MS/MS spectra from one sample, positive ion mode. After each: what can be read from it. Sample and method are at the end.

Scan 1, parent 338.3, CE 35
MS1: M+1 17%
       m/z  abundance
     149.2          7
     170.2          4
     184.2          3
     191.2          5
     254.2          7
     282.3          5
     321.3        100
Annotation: Ion formula C22H44NO+; adduct and structure open. This scan alone may not settle the call. Eluted at 42.0 min.

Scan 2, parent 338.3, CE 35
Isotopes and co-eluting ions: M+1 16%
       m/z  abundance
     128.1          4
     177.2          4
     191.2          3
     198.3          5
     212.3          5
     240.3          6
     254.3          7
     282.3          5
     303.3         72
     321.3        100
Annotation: Ion formula C22H44NO+; adduct and structure open. This scan alone may not settle the call. Eluted at 42.0 min.

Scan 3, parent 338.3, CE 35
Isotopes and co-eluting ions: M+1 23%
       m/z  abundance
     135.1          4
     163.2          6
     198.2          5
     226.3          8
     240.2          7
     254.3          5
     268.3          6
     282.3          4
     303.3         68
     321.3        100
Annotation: Ion formula C22H44NO+; adduct and structure open. This scan alone may not settle the call. Eluted at 42.1 min.

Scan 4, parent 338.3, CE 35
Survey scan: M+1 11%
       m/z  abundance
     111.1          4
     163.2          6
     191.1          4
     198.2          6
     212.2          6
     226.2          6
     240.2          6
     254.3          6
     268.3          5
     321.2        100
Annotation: Ion formula C22H44NO+; adduct and structure open. This scan alone may not settle the call. Eluted at 42.1 min.

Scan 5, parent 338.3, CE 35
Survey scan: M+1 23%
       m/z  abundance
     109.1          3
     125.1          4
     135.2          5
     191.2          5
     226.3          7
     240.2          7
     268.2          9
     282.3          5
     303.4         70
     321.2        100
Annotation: Ion formula C22H44NO+; adduct and structure open. This scan alone may not settle the call. Eluted at 42.1 min.

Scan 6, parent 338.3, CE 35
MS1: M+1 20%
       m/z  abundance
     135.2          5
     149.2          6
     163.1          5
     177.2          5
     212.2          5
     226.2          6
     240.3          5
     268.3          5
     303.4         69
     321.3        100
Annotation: Ion formula C22H44NO+; adduct and structure open. This scan alone may not settle the call. Eluted at 42.2 min.

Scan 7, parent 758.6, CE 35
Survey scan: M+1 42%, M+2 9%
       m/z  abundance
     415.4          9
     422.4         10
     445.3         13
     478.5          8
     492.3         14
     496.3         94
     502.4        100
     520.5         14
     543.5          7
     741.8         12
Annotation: Ion formula probably C42H81NO8P+. Eluted at 42.2 min.

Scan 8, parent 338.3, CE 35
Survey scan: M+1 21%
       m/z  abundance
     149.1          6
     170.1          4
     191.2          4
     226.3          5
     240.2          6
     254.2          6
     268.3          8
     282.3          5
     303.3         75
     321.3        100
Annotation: Ion formula C22H44NO+; adduct and structure open. This scan alone may not settle the call. Eluted at 42.2 min.

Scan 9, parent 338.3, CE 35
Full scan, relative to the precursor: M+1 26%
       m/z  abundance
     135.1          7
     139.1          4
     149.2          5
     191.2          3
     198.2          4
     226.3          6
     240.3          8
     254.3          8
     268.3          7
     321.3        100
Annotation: Ion formula C22H44NO+; adduct and structure open. This scan alone may not settle the call. Eluted at 42.2 min.

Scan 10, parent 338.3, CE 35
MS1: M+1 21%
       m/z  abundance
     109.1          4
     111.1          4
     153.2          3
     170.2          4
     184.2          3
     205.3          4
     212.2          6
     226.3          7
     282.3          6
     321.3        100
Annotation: Ion formula C22H44NO+; adduct and structure open. This scan alone may not settle the call. Eluted at 42.2 min.

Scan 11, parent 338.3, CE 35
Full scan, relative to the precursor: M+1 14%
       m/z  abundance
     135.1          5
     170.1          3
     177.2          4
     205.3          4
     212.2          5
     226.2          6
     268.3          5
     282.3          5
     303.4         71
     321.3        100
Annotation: Ion formula probably C22H44NO+. This scan alone may not settle the call. Eluted at 42.4 min.

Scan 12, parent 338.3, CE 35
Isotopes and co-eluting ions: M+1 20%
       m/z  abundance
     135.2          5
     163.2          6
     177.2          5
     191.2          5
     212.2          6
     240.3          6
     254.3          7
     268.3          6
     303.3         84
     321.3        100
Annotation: Ion formula probably C22H44NO+. This scan alone may not settle the call. Eluted at 42.4 min.

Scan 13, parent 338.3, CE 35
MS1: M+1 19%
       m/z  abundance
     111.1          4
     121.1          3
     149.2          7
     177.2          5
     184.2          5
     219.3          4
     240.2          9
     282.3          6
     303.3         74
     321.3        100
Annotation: Ion formula probably C22H44NO+. This scan alone may not settle the call. Eluted at 42.4 min.

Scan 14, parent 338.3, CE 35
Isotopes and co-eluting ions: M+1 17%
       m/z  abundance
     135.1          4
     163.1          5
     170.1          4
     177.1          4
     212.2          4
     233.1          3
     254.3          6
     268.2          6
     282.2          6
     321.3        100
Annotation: Ion formula probably C22H44NO+. This scan alone may not settle the call. Eluted at 42.5 min.

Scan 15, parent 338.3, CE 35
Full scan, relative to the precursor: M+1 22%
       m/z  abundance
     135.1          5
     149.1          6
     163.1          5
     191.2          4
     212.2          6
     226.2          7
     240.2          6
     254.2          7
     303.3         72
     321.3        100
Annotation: Ion formula probably C22H44NO+. Eluted at 42.5 min.

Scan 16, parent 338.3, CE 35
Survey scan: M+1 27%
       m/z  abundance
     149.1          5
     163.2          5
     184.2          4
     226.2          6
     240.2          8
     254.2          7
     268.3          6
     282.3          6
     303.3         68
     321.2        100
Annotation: Ion formula probably C22H44NO+. This scan alone may not settle the call. Eluted at 42.6 min.

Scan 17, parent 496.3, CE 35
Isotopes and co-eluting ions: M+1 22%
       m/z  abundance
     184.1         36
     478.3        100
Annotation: Ion formula probably C24H51NO7P+. Confidence 0.54. Eluted at 42.8 min.

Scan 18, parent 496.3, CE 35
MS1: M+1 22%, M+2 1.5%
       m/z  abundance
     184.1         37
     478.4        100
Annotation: Ion formula probably C24H51NO7P+. This scan alone may not settle the call. Eluted at 42.9 min.

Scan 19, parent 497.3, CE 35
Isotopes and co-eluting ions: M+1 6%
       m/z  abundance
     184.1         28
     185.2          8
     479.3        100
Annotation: Ion formula probably C24H51NO7P+. What was isolated is the M+1 isotope of that ion. Eluted at 43.0 min.

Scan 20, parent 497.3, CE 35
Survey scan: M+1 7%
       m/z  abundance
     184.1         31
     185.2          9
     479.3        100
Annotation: Ion formula probably C24H51NO7P+. What was isolated is the M+1 isotope of that ion. Eluted at 43.0 min.

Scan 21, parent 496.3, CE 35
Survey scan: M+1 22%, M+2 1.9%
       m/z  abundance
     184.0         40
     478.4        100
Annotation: Ion formula probably C24H51NO7P+. This scan alone may not settle the call. Eluted at 43.0 min.

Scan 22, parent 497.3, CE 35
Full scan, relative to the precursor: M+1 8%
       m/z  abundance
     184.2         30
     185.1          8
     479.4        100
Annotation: Ion formula probably C24H51NO7P+. What was isolated is the M+1 isotope of that ion. Eluted at 43.0 min.

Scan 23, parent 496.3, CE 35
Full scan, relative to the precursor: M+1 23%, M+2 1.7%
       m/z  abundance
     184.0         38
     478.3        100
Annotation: Ion formula probably C24H51NO7P+. This scan alone may not settle the call. Eluted at 43.0 min.

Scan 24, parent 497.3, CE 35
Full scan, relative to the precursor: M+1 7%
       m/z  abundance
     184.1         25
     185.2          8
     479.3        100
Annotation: Ion formula probably C24H51NO7P+. What was isolated is the M+1 isotope of that ion. Eluted at 43.1 min.

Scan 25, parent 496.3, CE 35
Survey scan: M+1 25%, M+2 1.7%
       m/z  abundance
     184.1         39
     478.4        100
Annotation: Ion formula probably C24H51NO7P+. This scan alone may not settle the call. Eluted at 43.1 min.

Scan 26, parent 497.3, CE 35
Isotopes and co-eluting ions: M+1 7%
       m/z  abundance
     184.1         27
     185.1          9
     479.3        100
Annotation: Ion formula probably C24H51NO7P+. What was isolated is the M+1 isotope of that ion. Eluted at 43.1 min.

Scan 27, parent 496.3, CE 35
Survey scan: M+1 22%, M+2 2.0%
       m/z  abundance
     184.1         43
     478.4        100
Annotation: Ion formula probably C24H51NO7P+. This scan alone may not settle the call. Eluted at 43.1 min.

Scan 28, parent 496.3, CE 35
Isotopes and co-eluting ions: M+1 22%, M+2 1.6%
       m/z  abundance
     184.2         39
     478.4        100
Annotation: Ion formula C24H51NO7P+; adduct and structure open. This scan alone may not settle the call. Eluted at 43.1 min.

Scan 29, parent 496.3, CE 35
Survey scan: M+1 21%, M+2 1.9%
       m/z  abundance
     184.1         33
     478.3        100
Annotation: Ion formula C24H51NO7P+; adduct and structure open. This scan alone may not settle the call. Eluted at 43.1 min.

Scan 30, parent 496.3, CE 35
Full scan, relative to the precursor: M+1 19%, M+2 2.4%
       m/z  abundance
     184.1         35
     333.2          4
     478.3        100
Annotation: Ion formula C24H51NO7P+; adduct and structure open. This scan alone may not settle the call. Eluted at 43.2 min.

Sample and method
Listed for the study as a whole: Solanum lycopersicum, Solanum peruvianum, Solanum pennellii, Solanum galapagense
Acquired on: LTQ-FT (Thermo Fisher Scientific)
Sample: cultivar: LA1408; organism: Solanum galapagense; tissue: fruit
Title: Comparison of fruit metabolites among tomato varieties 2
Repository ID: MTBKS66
